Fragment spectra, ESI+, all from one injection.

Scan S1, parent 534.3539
++++, > 50 %: 393.3362 [C25H45O3+]	184.0730 | +++, 15–50 %: 531.3823	394.3395 | ++, 4–15 %: 534.3488	532.3914	465.2141	457.3507	413.3258	401.2397	395.3469	185.0760	95.0844 | +, ≤ 4 %: 473.2925	121.0995	111.1149	86.0935
ID: Ion formula probably C27H53NO7P+. This scan alone may not settle the call. Confidence 0.73. tR 471 s.

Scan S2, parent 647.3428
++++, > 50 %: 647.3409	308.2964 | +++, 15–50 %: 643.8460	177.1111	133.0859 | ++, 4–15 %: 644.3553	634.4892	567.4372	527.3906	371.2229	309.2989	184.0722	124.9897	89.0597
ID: Small ions: 133.0859 C6H13O3+, 89.0597 C4H9O2+. Formula: undetermined. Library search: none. tR 486 s.

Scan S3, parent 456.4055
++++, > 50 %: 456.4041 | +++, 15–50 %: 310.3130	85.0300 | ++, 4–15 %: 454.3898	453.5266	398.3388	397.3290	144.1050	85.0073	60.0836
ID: Composition C27H54NO4+; not identified further. This scan alone may not settle the call. tR 522 s.

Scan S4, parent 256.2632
++++, > 50 %: 256.2635 [C16H34NO+ (precursor)] | ++, 4–15 %: 238.2526 [C16H32N+]	98.0968 [C6H12N+]	84.0821	83.0849 [C6H11+]	70.0670 | +, ≤ 4 %: 239.2554	224.2374 [C15H30N+]	196.2077	168.1729	126.1265	112.1119 [C7H14N+]	110.0948	97.1022 [C7H13+]	69.0707 [C5H9+]
ID: Composition C16H34NO+; not identified further. This scan alone may not settle the call. Confidence 0.97. tR 550 s.

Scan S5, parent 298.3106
++++, > 50 %: 298.3102 [C19H40NO+ (precursor)] | ++, 4–15 %: 256.2638 [C16H34NO+]	116.1085 | +, ≤ 4 %: 257.2693
ID: C19H40NO+; most likely C19H39NO as [M+H]+. No structure assigned. This scan alone may not settle the call. Confidence 0.82. tR 557 s.

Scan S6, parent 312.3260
++++, > 50 %: 312.3261 [C20H42NO+ (precursor)] | ++, 4–15 %: 88.0763 [C4H10NO+] | +, ≤ 4 %: 270.2793 [C17H36NO+]	242.2860
ID: C20H42NO+; most likely C20H41NO as [M+H]+. No structure assigned. Confidence 0.76. tR 563 s.
Chance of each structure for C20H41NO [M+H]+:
  4-hexadecylmorpholine, CCCCCCCCCCCCCCCCN1CCOCC1 (7%)
  N-hexadecylbutanamide, CCCCCCCCCCCCCCCCNC(=O)CCC (6%)
  N-hexadecyl-2-methylpropanamide, CCCCCCCCCCCCCCCCNC(=O)C(C)C (3%)
  none of these (84%)

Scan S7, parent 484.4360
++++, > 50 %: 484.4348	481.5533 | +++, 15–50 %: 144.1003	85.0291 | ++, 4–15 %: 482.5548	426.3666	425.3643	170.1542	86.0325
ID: Composition C29H58NO4+; not identified further. tR 574 s.

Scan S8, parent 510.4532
++++, > 50 %: 510.4519 [C31H60NO4+ (precursor)] | +++, 15–50 %: 85.0291 [C4H5O2+] | ++, 4–15 %: 508.5743	144.1034 | +, ≤ 4 %: 452.3776	451.3733	184.0730	86.0328
ID: Tentatively the lipid CAR 24:1 (C31H60NO4, [M]+). This scan alone may not settle the call. Confidence 0.51. tR 575 s.

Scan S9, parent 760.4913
++++, > 50 %: 184.0732 | +++, 15–50 %: 621.5045	620.4989	619.4714 | ++, 4–15 %: 760.4940 [C43H71NO8P+ (precursor)]	622.5068	384.2895 [C25H38NO2+]	335.2565	185.0795 | +, ≤ 4 %: 758.5717	701.4180	577.4229	385.2934	333.2403	121.1013
ID: Ion formula probably C43H71NO8P+. Class: Glycerophospholipids. Confidence 0.80. tR 581 s.

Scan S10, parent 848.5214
++++, > 50 %: 848.5210 [C48H76NNaO8P+ (precursor)]	789.4467 [C45H67NaO8P+]	665.4541	184.0733	146.9818 [C2H5NaO4P+] | +++, 15–50 %: 790.4503	666.4591 | ++, 4–15 %: 791.4554	667.4631	644.4741	643.4717	487.2216 [C25H37NaO6P+]	185.0764	86.0976 | +, ≤ 4 %: 846.5583	845.5489	792.4611	790.3612	668.4620	524.3128	359.2583	124.9997
ID: Likely the lipid PC 40:10 (C48H76NO8P, [M+Na]+). Confidence 0.74. tR 582 s.

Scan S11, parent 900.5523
++++, > 50 %: 900.5513 [C52H80NNaO8P+ (precursor)]	841.4769 [C49H71NaO8P+]	718.4894	717.4858 | +++, 15–50 %: 842.4823	624.5089	623.5027	184.0734	146.9815 [C2H5NaO4P+] | ++, 4–15 %: 843.4850	719.4912	696.5104	695.5024	625.5106	513.2373 [C27H39NaO6P+]	339.2910	86.0978 | +, ≤ 4 %: 720.4964	597.4868	550.3337	514.2408	220.0379	208.0380	185.0760	158.0809
ID: Likely the lipid PC 44:12 (C52H80NO8P, [M+Na]+). Confidence 0.84. tR 613 s.

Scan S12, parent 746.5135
++++, > 50 %: 609.4881	184.0731 | +++, 15–50 %: 610.4914	385.2734 [C25H37O3+] | ++, 4–15 %: 605.4960	386.2769	362.2471	354.2802 [C24H36NO+]	299.2564	225.2220 [C15H29O+]	185.0758 | +, ≤ 4 %: 387.2884	277.2519	264.2701	201.1643	173.1330	147.1170	133.1022	131.0840	121.0988	119.0847	109.1014	107.0874	105.0693	95.0859	93.0709
ID: Ion formula probably C43H73NO7P+. Class: Glycerophospholipids. Confidence 0.87. tR 626 s.

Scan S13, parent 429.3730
++++, > 50 %: 165.0903 [C10H13O2+] | +++, 15–50 %: 429.3725 [C29H49O2+ (precursor)]	191.1042	163.1112 [C11H15O+] | ++, 4–15 %: 289.2122	275.2041	233.1538 [C15H21O2+]	219.1385 [C14H19O2+]	205.1201	184.0759	177.0901	175.1105	166.0948	149.0954 [C10H13O+]	139.0773	137.0967 [C9H13O+]	135.1164 [C10H15+] | +, ≤ 4 %: 401.3425	331.2612	317.2478	304.2322	303.2274	247.1662	215.1426	203.1044	178.0928	177.1278	176.0827	173.1345	164.1109	159.1149	135.0782	109.0986	95.0860	85.1018	83.0889
ID: Composition C29H49O2+; not identified further. Class: Prenol lipids. This scan alone may not settle the call. Confidence 0.94. tR 638 s.
Chance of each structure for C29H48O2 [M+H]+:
  C=C(C)CCCC(C)CCCC(C)CCCC1(C)CCc2c(C)c(O)c(C)c(C)c2O1 (30%)
  C=C(C)C(CCC(C)CCCC(C)C)CCC1(C)CCc2c(C)c(O)c(C)c(C)c2O1 (3%)
  none of these (67%)

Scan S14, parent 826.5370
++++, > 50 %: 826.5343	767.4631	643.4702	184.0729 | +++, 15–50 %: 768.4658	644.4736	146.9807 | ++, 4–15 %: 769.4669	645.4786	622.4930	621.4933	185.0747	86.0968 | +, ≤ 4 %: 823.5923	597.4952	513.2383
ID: Neutral losses: C3H9N to 767.4631. Small ions: 86.0968 C5H12N+. Formula: undetermined. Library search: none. tR 639 s.

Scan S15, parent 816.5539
++++, > 50 %: 184.0733 | +++, 15–50 %: 673.5186 | ++, 4–15 %: 816.5550 [C47H79NO8P+ (precursor)]	814.5646	674.5235	633.4850 [C35H70O7P+]	185.0766 | +, ≤ 4 %: 757.4796	675.5276	634.4920	385.2743
ID: Ion formula probably C47H79NO8P+. tR 639 s.

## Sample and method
Source given for the study: food metagenome
Mass spectrometer: maXis
Preparation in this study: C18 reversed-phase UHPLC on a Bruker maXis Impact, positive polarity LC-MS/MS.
Material: fish
Setting: food
Method: maXis Impact C18 RP-UHPLC positive mode
Study: GFOP CMI workshop test data
